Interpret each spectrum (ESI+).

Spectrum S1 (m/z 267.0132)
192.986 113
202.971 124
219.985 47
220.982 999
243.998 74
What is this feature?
Likely inorganic or metal-containing ion. Observed at 0.6 min.

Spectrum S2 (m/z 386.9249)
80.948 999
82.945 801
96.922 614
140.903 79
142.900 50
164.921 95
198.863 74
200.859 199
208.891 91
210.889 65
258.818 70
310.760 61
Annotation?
Likely inorganic or metal-containing ion. Observed at 0.6 min.

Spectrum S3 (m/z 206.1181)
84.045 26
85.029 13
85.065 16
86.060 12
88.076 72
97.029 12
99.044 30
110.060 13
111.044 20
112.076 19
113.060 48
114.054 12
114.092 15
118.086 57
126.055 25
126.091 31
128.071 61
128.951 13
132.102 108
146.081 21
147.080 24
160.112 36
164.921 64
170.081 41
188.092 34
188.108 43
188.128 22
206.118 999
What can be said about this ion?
Best ion formula, uncertain: C12H16NO2+. This spectrum alone may not be enough to confirm it. Observed at 0.7 min.

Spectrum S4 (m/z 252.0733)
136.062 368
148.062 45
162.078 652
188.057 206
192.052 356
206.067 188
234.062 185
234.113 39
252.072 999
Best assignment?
Assigned ions: 162.078 C7H8N5+, 136.062 C5H6N5+. [M+H]+ of C9H9N5O4, probably 2-(9H-purin-6-ylamino)butanedioic acid, O=C(O)CC(Nc1ncnc2[nH]cnc12)C(=O)O. Likely class: Carboxylic acids and derivatives. Observed at 0.9 min.
Candidates for C9H9N5O4 [M+H]+, with the chance of each: 2-(9H-purin-6-ylamino)butanedioic acid, O=C(O)CC(Nc1ncnc2[nH]cnc12)C(=O)O, p=0.70; not listed, p=0.30

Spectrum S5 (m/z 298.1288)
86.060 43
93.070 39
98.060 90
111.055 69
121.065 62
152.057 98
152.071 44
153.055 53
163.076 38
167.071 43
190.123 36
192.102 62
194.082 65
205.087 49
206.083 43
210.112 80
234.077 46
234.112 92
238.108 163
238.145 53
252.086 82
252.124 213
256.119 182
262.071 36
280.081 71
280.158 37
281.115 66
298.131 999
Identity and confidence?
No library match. Formula candidates: C14H20NO6+, score 0.82. If right, neutral C14H19NO6, [M+H]+. Neutral losses: C2H2O to 256.119, CH2O2 to 252.124, C2H4O2 to 238.108, CH2O2 + H2O to 234.112. By mass alone: 167.071 C9H11O3+, 153.055 C8H9O3+, 152.071 C8H10NO2+, 121.065 C8H9O+, 98.060 C5H8NO+, 93.070 C7H9+, 86.060 C4H8NO+. Observed at 1.3 min.

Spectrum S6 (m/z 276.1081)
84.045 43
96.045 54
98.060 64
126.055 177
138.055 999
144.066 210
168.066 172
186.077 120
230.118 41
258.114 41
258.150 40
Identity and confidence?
Fragments: 144.066 C6H10NO3+, 138.055 C7H8NO2+. [M+H-H2O]+ of C11H19NO8, probably N-Acetylmuramic Acid, CC(=O)NC1C(O)OC(CO)C(O)C1OC(C)C(=O)O. Likely class: Organooxygen compounds. Observed at 1.5 min.
Candidates, with the chance of each: N-Acetylmuramic Acid, CC(=O)NC1C(O)OC(CO)C(O)C1OC(C)C(=O)O as [M+H-H2O]+, p=0.76; CC(O)=NC1C2OCC(O2)C(O)C1OC(C)C(=O)O as [M+H]+, p=0.13; not listed, p=0.11

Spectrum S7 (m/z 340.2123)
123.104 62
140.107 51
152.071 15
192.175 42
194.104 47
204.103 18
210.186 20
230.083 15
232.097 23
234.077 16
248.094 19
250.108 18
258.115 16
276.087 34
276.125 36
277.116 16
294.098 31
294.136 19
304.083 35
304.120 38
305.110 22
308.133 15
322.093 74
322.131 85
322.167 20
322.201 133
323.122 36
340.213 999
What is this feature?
Fragment formulas: 322.201 C18H28NO4+, 140.107 C8H14NO+. Best ion formula, uncertain: C18H30NO5+. Observed at 2.7 min.

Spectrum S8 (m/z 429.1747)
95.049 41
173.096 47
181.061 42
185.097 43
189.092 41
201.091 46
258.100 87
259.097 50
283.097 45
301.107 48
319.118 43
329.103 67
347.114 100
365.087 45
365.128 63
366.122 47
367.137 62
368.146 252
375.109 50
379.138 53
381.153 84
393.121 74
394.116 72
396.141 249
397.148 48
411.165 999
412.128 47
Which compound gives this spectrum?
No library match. Formula candidates: C19H26N4NaO6+, score 0.42; C14H30N4O9P+, score 0.21. Neutral losses: H2O to 411.165. Observed at 2.7 min.

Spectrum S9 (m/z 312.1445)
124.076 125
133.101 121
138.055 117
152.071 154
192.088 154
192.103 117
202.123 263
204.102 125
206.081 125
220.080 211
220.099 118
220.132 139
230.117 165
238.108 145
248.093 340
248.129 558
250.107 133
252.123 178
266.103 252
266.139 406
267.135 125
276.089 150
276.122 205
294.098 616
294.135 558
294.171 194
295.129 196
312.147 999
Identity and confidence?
C15H22NO6+; most likely C15H21NO6 as [M+H]+. No structure assigned. Observed at 2.7 min.
Candidates for C15H21NO6 [M+H]+, with the chance of each: Domoic acid, CC(=CC=CC(C)C(=O)O)C1CNC(C(=O)O)C1CC(=O)O, p=0.19; not listed, p=0.81

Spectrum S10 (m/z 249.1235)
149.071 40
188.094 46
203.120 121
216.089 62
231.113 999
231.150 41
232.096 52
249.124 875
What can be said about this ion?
C13H17N2O3+; most likely C13H16N2O3 as [M+H]+. No structure assigned. Observed at 3.1 min.
Candidates for C13H16N2O3 [M+H]+, with the chance of each: CC1=C(N2CC2)C(=O)C(CCO)=C(N2CC2)C1=O, p=0.07; Cc1c(CO)c2c(n1C)C(=O)C=C(N(C)C)C2=O, p=0.07; not listed, p=0.86

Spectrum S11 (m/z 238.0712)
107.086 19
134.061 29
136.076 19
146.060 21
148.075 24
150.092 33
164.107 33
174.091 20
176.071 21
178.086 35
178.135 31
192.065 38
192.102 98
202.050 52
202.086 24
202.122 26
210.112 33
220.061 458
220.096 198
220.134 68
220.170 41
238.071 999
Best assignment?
Best ion formula, uncertain: C11H12NO5+. Observed at 3.2 min.

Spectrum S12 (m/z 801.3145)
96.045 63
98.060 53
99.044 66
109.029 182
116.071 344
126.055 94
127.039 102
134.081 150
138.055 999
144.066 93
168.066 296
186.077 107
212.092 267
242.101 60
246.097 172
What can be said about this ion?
Best ion formula, uncertain: C32H53N2O21+. Observed at 3.4 min.

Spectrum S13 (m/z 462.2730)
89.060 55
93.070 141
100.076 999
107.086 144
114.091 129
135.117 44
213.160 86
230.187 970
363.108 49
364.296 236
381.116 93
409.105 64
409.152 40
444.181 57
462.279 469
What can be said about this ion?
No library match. No formula scored well. Neutral losses: H3PO4 to 364.296. By mass alone: 114.091 C6H12NO+, 107.086 C8H11+, 100.076 C5H10NO+, 93.070 C7H9+, 89.060 C4H9O2+. Observed at 3.6 min.

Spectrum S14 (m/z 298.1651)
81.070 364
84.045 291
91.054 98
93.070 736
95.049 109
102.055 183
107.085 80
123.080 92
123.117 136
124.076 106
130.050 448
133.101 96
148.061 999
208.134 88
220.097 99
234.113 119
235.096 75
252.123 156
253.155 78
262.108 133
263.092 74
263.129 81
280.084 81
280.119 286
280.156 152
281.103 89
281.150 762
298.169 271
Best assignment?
Fragments: 148.061 C5H10NO4+, 130.050 C5H8NO3+, 93.070 C7H9+. C15H24NO5+; most likely C15H23NO5 as [M+H]+. No structure assigned. Likely class: Carboxylic acids and derivatives. Observed at 3.7 min.

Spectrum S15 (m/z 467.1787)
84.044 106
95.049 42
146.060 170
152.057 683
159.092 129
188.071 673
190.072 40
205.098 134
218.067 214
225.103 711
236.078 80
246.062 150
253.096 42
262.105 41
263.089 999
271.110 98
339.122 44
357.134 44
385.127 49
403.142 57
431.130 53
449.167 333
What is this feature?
C21H23N8O5+; most likely C21H22N8O5 as [M+H]+. No structure assigned. Likely class: Carboxylic acids and derivatives. Observed at 3.8 min.

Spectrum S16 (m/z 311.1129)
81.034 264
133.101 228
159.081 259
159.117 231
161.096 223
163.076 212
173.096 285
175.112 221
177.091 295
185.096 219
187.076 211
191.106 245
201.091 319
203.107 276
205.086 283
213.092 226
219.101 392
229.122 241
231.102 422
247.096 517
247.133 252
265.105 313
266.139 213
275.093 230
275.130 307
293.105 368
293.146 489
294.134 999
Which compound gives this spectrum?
Likely calcium adduct ion: CaC9H23N2O7+. Observed at 3.9 min.

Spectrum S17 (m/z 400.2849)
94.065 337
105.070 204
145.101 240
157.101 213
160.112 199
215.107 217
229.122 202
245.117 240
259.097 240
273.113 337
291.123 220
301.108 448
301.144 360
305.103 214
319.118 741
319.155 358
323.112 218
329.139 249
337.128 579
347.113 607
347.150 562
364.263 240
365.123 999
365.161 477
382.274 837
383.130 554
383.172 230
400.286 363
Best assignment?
Ion formula C25H38NO3+; adduct and structure open. A better scan would help confirm this. Much of the strong signal is not assigned to this ion. Observed at 4.2 min.

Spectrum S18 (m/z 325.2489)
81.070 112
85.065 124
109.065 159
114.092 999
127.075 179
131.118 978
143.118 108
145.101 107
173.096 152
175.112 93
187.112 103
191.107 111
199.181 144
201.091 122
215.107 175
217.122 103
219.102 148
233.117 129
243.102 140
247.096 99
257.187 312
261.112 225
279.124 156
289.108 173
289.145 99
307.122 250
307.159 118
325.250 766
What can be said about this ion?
Fragment formulas: 257.187 C13H25N2O3+, 131.118 C6H15N2O+, 127.075 C7H11O2+, 114.092 C6H12NO+. Best ion formula, uncertain: C18H33N2O3+. Observed at 4.3 min.

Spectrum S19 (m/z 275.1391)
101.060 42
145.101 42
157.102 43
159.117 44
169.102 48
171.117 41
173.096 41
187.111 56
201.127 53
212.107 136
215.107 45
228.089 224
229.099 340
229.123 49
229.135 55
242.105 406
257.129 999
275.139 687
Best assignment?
C15H19N2O3+; most likely C15H18N2O3 as [M+H]+. No structure assigned. Observed at 4.8 min.

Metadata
Source given for the study: environmental samples
MS platform: Q Exactive
Extract: solid phase extraction (PPL), methanol
Method: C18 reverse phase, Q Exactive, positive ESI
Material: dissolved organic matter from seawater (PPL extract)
Data set: Lab ETNP 2017 and 2018
